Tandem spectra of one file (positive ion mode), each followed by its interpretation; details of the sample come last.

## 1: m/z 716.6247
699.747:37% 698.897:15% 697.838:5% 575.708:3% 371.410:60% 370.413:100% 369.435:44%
Composition C49H80NO2+; not identified further. The selected precursor is its M+2 isotope peak. tR 71.8 min.

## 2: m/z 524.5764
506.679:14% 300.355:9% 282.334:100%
Ion formula probably C35H74NO+. Much of the strong signal is not assigned to this ion. tR 72.0 min.

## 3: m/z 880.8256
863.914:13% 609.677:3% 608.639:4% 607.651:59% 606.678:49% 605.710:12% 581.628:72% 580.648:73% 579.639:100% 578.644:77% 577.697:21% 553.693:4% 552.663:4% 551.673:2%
Ion formula probably C55H108NO6+. The selected precursor is its M+2 isotope peak. tR 72.1 min.

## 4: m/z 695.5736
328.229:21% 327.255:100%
Composition C47H76NaO2+; not identified further. This scan alone may not settle the call. Much of the strong signal is not assigned to this ion. tR 72.2 min.

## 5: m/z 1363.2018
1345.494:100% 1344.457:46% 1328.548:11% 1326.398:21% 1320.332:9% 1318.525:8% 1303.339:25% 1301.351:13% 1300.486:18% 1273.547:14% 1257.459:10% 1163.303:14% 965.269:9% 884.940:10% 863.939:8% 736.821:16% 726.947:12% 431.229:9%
Ion formula probably C94H156NO4+. This ion alone may not settle the call. Much of the strong signal is not assigned to this ion. tR 72.3 min.

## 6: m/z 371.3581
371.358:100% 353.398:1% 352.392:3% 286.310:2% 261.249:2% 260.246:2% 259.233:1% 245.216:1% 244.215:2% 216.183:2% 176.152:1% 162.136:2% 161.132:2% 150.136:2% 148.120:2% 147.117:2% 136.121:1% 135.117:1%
Small ions: 161.132 C12H17+, 147.117 C11H15+, 135.117 C10H15+. No formula scored well. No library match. tR 72.4 min.

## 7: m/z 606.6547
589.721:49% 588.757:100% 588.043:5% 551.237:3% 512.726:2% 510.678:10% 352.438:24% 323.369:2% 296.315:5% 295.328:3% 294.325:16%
Reads as inorganic or metal-containing ion. Confidence 0.80. tR 72.4 min.

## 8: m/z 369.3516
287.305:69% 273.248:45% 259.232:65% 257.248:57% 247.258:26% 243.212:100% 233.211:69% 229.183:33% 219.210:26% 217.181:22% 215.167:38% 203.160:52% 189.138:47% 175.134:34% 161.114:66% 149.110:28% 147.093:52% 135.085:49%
Composition C27H45+; not identified further. This scan alone may not settle the call. Much of the strong signal is not assigned to this ion. tR 72.4 min.

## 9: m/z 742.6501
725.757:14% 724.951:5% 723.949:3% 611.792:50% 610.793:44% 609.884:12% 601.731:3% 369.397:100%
Ion formula probably C51H84NO2+. This scan alone may not settle the call. tR 72.5 min.

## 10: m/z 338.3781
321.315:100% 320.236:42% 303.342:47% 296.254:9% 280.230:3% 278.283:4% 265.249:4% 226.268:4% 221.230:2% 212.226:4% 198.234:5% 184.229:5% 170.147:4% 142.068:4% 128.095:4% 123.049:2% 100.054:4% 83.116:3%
Ion formula probably C23H48N+. This scan alone may not settle the call. Much of the strong signal is not assigned to this ion. tR 72.5 min.

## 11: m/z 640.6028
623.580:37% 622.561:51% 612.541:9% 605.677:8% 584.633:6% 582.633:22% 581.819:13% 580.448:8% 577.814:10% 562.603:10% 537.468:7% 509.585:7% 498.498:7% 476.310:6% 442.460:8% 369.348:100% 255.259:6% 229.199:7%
Ion formula probably C43H78NO2+. tR 72.5 min.

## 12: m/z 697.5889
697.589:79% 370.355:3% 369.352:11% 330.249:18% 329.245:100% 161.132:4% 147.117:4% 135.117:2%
Ion C47H78NaO2+, likely [M+Na]+ of C47H78O2; structure open. Likely class: Steroids and steroid derivatives. Confidence 0.94. tR 72.8 min.
Peak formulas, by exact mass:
  329.245 C20H34NaO2+
  369.352 C27H45+
  697.589 C47H78NaO2+ precursor

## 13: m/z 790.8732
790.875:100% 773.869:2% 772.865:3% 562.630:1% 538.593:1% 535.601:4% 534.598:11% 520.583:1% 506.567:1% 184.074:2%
Tentatively N,N-dioctadecyloctadecan-1-amine oxide, CCCCCCCCCCCCCCCCCC[N+]([O-])(CCCCCCCCCCCCCCCCCC)CCCCCCCCCCCCCCCCCC or a related isomer (C54H111NO, [M+H]+). Confidence 0.60. tR 72.9 min.
Peak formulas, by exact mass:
  506.567 C35H72N+
  520.583 C36H74N+
  534.598 C37H76N+
  538.593 C36H76NO+
  562.630 C39H80N+
  772.865 C54H110N+ loss of H2O
  790.875 C54H112NO+ precursor
Ranked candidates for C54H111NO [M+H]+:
  N,N-dioctadecyloctadecan-1-amine oxide, CCCCCCCCCCCCCCCCCC[N+]([O-])(CCCCCCCCCCCCCCCCCC)CCCCCCCCCCCCCCCCCC, p=0.60
  none of these, p=0.40

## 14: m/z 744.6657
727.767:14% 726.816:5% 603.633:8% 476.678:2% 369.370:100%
Ion formula probably C51H86NO2+. This scan alone may not settle the call. tR 73.1 min.

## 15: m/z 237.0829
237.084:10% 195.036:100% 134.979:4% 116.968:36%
Likely calcium adduct ion: CaC8H21O3S+. Confidence 0.93. tR 73.1 min.

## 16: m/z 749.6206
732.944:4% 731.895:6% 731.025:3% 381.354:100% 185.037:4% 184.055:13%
Tentatively the lipid CE 24:5 (C51H82O2, [M+Na]+). This ion alone may not settle the call. Confidence 0.70. tR 73.1 min.
Peak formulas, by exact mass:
  381.354 C28H45+

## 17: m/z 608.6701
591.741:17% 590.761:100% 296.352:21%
Ion formula probably C41H86NO+. This scan alone may not settle the call. tR 73.2 min.

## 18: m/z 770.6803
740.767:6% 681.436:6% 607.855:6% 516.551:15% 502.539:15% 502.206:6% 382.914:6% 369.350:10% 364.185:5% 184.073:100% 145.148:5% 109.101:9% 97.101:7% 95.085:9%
Small ions: 109.101 C8H13+, 97.101 C7H13+, 95.085 C7H11+. No formula scored well. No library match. tR 73.2 min.

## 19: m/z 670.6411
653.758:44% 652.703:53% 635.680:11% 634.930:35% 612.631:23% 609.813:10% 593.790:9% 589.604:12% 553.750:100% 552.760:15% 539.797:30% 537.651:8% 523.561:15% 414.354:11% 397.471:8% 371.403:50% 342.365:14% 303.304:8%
Reads as inorganic or metal-containing ion. Confidence 0.65. tR 73.4 min.

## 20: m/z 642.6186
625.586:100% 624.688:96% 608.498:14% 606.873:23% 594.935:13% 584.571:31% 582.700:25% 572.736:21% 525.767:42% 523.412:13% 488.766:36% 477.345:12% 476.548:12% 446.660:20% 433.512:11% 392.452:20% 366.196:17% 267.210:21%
Ion formula probably C43H80NO2+. This scan alone may not settle the call. tR 73.4 min.

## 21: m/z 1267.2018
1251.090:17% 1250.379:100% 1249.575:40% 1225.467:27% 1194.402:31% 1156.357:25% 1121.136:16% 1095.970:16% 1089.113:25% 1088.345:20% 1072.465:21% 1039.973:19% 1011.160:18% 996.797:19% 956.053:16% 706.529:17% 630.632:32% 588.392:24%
Ion formula probably C86H156NO4+. This ion alone may not settle the call. Much of the strong signal is not assigned to this ion. tR 73.5 min.

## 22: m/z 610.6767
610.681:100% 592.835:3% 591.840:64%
Ion formula probably C41H86NO+. The selected precursor is its M+2 isotope peak. tR 73.6 min.

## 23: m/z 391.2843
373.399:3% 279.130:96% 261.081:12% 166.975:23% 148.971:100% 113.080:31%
Ion formula probably C24H39O4+. This scan alone may not settle the call. Much of the strong signal is not assigned to this ion. tR 73.6 min.

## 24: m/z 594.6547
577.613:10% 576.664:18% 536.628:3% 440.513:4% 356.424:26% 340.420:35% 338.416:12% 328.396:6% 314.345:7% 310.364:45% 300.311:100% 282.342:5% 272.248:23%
Composition C40H84NO+; not identified further. This scan alone may not settle the call. Much of the strong signal is not assigned to this ion. tR 73.7 min.

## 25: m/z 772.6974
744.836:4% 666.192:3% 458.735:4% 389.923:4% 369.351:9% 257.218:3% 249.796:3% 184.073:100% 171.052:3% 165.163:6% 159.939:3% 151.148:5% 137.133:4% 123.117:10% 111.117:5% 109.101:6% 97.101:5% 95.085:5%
Small ions: 151.148 C11H19+, 123.117 C9H15+, 109.101 C8H13+. No formula scored well. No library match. tR 73.7 min.

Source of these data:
Organism: Homo sapiens
Instrument: LTQ Orbitrap Velos
Study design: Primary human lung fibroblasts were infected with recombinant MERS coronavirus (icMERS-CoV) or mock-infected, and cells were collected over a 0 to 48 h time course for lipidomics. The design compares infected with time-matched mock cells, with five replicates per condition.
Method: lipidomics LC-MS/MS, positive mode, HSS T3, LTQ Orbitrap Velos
Treatment: mock infection (no virus)
Time: 0 h
Material: primary lung fibroblasts
Project: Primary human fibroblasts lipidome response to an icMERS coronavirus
